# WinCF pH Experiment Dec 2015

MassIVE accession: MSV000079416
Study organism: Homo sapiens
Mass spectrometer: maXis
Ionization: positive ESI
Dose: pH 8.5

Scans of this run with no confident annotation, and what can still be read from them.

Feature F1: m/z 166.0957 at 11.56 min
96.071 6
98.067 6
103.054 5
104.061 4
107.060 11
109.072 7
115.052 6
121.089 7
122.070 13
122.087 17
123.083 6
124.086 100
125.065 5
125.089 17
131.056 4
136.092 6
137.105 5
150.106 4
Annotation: Ion C8H12N3O+, likely [M+H]+ of C8H11N3O; structure open. A better scan would help confirm this. (p = 0.80).
Possible structures for C8H11N3O [M+H]+ (probability): N-(4,6-dimethylpyrimidin-2-yl)acetamide, CC(=O)Nc1nc(C)cc(C)n1 15% | something else 85%
Peaks: 107.060 = C6H7N2+ loss of C2H5NO | 122.070 = C6H8N3+ loss of C2H4O | 124.086 = C6H10N3+ loss of C2H2O

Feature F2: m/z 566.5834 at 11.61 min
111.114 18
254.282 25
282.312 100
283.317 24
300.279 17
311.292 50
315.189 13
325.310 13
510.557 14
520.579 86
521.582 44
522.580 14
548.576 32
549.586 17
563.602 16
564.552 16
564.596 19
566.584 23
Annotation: Ion formula C37H76NO2+; adduct and structure open. Some main peaks are unassigned, so the spectrum may be mixed.

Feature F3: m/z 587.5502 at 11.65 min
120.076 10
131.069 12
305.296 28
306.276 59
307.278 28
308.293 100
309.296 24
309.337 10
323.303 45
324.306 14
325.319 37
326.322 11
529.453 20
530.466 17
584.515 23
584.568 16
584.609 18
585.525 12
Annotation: Ion C38H71N2O2+, likely [M+H]+ of C38H70N2O2; structure open. (p = 0.74).
Possible structures for C38H70N2O2 [M+H]+ (probability): CCCCCC=CCC=CCCCCCCCC(=O)NCCNC(=O)CCCCCCCC=CCCCCCCCC 38% | something else 62%
Peaks: 305.296 = C20H37N2+ | 306.276 = C20H36NO+ | 308.293 = C20H38NO+ | 323.303 = C20H39N2O+ | 325.319 = C20H41N2O+

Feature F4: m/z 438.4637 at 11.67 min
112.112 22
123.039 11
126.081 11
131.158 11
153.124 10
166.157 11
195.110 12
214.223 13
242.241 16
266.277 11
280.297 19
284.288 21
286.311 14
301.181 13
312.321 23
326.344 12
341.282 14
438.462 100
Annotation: Best ion formula, uncertain: C29H60NO+. A better scan would help confirm this.

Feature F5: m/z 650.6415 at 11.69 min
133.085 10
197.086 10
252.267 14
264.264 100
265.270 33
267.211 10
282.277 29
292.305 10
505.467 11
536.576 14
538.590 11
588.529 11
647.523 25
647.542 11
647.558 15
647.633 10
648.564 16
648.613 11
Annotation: Best ion formula, uncertain: C42H84NO3+. Some main peaks are unassigned, so the spectrum may be mixed.

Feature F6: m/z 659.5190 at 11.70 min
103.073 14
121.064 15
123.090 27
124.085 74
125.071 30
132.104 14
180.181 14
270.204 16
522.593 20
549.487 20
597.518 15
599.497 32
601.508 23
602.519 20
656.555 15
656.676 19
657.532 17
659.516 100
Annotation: Best ion formula, uncertain: C39H72NaO6+.

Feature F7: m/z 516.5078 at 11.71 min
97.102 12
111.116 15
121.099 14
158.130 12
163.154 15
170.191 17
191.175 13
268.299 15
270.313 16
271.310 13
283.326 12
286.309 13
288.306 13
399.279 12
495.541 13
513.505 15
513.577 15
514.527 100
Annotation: Fragments with one fitting formula: 163.154 C6H19N4O+, 111.116 C8H15+, 97.102 C7H13+. No confident formula. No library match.

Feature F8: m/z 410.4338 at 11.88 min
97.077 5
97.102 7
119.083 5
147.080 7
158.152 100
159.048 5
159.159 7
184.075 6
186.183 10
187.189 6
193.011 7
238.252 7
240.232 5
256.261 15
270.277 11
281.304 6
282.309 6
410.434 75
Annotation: Best ion formula, uncertain: C27H56NO+. A better scan would help confirm this. Some main peaks are unassigned, so the spectrum may be mixed.

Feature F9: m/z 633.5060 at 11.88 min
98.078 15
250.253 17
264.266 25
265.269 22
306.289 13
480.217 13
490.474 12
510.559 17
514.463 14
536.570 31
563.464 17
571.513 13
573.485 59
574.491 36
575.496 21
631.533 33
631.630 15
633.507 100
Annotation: Neutral losses: C2H4O2 to 573.485. No confident formula. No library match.

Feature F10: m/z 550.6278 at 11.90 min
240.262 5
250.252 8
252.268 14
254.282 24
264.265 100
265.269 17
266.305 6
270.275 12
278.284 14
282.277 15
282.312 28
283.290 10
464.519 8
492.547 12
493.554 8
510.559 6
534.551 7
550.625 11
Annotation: Best ion formula, uncertain: C38H80N+. A better scan would help confirm this. Some main peaks are unassigned, so the spectrum may be mixed.

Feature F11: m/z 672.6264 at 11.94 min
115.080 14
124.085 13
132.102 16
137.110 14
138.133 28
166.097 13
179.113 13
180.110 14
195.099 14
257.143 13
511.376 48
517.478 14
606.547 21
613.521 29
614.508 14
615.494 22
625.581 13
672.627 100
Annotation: Best ion formula, uncertain: C42H83NNaO3+. Another ion of the same compound would help confirm this. Some main peaks are unassigned, so the spectrum may be mixed.

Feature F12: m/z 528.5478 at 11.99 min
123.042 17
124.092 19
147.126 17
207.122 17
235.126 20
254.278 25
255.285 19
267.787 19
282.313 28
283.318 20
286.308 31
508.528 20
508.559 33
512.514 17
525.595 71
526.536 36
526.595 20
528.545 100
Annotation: No confident formula. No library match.

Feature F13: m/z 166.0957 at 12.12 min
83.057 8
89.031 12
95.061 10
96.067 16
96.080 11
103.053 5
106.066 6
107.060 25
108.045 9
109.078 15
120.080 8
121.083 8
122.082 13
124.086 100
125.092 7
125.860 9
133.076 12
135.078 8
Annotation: Ion C8H12N3O+, likely [M+H]+ of C8H11N3O; structure open. A better scan would help confirm this. (p = 0.91).
Peaks: 95.061 = C5H7N2+ loss of C3H5NO | 96.080 = C6H10N+ loss of C2H2N2O | 107.060 = C6H7N2+ loss of C2H5NO | 108.045 = C6H6NO+ loss of C2H6N2 | 124.086 = C6H10N3+ loss of C2H2O

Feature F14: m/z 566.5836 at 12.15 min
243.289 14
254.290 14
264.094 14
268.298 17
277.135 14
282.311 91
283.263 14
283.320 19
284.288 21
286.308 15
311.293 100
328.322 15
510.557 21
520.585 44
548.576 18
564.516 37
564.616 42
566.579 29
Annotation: Best ion formula, uncertain: C37H76NO2+.

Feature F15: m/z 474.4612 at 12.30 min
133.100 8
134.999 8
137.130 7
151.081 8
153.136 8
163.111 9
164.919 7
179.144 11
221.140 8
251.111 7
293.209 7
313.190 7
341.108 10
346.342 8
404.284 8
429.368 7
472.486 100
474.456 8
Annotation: Best ion formula, uncertain: C30H61NNaO+. Another ion of the same compound would help confirm this. Some main peaks are unassigned, so the spectrum may be mixed.

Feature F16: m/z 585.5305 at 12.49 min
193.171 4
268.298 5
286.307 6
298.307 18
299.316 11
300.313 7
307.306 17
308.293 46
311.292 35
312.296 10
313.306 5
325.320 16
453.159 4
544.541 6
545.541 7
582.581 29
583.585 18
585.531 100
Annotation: Best ion formula, uncertain: C36H70N2NaO2+. Another ion of the same compound would help confirm this. (p = 0.72).
Peaks: 268.298 = C18H38N+ | 286.307 = C18H40NO+ | 298.307 = C19H40NO+ | 307.306 = C18H40N2Na+ | 311.292 = C20H39O2+ | 325.320 = C20H41N2O+ | 545.541 = C36H69N2O+ loss of HNaO | 585.531 = precursor

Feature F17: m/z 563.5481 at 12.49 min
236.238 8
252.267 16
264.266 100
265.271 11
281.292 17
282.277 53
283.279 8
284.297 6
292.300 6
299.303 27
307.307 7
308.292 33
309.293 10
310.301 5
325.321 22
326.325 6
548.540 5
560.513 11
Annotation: Best ion formula, uncertain: C36H71N2O2+. (p = 0.58).
Peaks: 236.238 = C16H30N+ | 252.267 = C17H34N+ | 264.266 = C18H34N+ | 282.277 = C18H36NO+ | 292.300 = C20H38N+ | 299.303 = C18H39N2O+ | 308.292 = C20H38NO+ | 325.321 = C20H41N2O+

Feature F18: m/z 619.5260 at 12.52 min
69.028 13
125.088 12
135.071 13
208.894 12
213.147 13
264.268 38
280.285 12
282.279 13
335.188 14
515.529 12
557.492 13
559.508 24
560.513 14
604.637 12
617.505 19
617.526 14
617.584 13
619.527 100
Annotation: Best ion formula, uncertain: C39H71O5+. A better scan would help confirm this. Some main peaks are unassigned, so the spectrum may be mixed.

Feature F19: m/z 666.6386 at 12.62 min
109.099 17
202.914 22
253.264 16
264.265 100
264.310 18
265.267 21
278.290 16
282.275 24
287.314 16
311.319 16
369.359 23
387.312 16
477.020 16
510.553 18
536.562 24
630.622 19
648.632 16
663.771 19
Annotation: Best ion formula, uncertain: C42H84NO4+. Some main peaks are unassigned, so the spectrum may be mixed.

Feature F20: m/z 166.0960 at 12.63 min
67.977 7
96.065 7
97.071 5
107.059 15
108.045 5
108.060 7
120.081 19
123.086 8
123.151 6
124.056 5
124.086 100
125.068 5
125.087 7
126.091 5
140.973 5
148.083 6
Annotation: Ion C8H12N3O+, likely [M+H]+ of C8H11N3O; structure open. A better scan would help confirm this. (p = 0.86).
Possible structures for C8H11N3O [M+H]+ (probability): N-(4,6-dimethylpyrimidin-2-yl)acetamide, CC(=O)Nc1nc(C)cc(C)n1 15% | something else 85%
Peaks: 107.059 = C6H7N2+ loss of C2H5NO | 108.045 = C6H6NO+ loss of C2H6N2 | 124.086 = C6H10N3+ loss of C2H2O

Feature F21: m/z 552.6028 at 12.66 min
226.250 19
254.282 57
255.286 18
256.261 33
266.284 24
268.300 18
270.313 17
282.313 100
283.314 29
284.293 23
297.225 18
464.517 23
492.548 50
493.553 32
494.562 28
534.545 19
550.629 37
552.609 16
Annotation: Best ion formula, uncertain: C37H78NO+. A better scan would help confirm this. (p = 0.81).
Peaks: 254.282 = C17H36N+ | 256.261 = C16H34NO+ | 266.284 = C18H36N+ | 268.300 = C18H38N+ | 270.313 = C18H40N+ | 282.313 = C19H40N+ | 284.293 = C18H38NO+ | 464.517 = C32H66N+ loss of C5H12O | 492.548 = C34H70N+ loss of C3H8O | 494.562 = C34H72N+ loss of C3H6O | 552.609 = precursor

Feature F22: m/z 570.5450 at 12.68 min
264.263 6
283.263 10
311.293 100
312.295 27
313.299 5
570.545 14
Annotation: Best ion formula, uncertain: C35H72NO4+. A better scan would help confirm this. (p = 0.68).
Peaks: 283.263 = C18H35O2+ | 311.293 = C20H39O2+ | 570.545 = precursor

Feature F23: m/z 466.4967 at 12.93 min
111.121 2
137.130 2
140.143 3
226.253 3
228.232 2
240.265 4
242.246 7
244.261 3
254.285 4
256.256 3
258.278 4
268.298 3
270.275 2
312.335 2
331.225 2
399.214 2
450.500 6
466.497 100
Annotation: Best ion formula, uncertain: C31H64NO+. A better scan would help confirm this.

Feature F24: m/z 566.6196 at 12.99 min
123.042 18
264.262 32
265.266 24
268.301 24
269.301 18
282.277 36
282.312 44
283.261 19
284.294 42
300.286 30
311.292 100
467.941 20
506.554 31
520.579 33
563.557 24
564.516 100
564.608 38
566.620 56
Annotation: Best ion formula, uncertain: C38H80NO+. A better scan would help confirm this. Some main peaks are unassigned, so the spectrum may be mixed.

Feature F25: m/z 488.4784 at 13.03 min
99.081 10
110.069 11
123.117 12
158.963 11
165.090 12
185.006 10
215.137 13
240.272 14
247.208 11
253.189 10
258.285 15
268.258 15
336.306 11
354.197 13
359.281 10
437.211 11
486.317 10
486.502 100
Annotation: Best ion formula, uncertain: C31H63NNaO+. Another ion of the same compound would help confirm this. Some main peaks are unassigned, so the spectrum may be mixed.
